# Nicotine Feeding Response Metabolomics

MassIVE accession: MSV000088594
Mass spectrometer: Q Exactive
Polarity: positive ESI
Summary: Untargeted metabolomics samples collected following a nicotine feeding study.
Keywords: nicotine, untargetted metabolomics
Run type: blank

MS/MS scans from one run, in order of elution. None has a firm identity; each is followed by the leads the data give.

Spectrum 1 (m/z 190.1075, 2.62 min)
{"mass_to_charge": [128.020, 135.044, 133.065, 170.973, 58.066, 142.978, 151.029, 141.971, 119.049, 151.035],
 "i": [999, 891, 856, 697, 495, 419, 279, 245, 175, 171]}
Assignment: Ion formula probably C8H16NO4+. Another ion of the same compound would help confirm this. Some main peaks are unassigned, so the spectrum may be mixed.

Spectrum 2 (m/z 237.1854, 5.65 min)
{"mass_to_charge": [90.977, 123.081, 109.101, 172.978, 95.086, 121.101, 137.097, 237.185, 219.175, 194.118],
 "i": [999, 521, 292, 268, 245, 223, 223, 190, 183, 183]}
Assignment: Ion C15H25O2+, likely [M+H]+ of C15H24O2; structure open.
Peaks: m/z 95.086 C7H11+; m/z 109.101 C8H13+; m/z 121.101 C9H13+; m/z 123.081 C8H11O+; m/z 137.097 C9H13O+; m/z 219.175 C15H23O+; m/z 237.185 precursor

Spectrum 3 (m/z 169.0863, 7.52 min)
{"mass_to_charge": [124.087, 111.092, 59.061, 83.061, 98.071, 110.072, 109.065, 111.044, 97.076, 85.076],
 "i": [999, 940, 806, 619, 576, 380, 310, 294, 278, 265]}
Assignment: Neutral losses: C2H4O2 to 109.065. Fragments with one fitting formula: 111.092 C6H11N2+, 111.044 C6H7O2+, 110.072 C5H8N3+, 109.065 C7H9O+, 98.071 C4H8N3+, 97.076 C5H9N2+, 59.061 C2H7N2+. No formula scored well. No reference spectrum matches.

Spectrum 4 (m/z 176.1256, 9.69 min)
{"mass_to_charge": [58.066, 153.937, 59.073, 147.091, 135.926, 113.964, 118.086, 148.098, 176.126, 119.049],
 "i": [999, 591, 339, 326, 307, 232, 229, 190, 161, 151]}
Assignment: Fragments with one fitting formula: 118.086 C5H12NO2+. No formula scored well. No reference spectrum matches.

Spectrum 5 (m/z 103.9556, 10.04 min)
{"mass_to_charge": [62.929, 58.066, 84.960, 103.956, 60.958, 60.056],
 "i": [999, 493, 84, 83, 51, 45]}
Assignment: Likely inorganic or metal-containing ion.
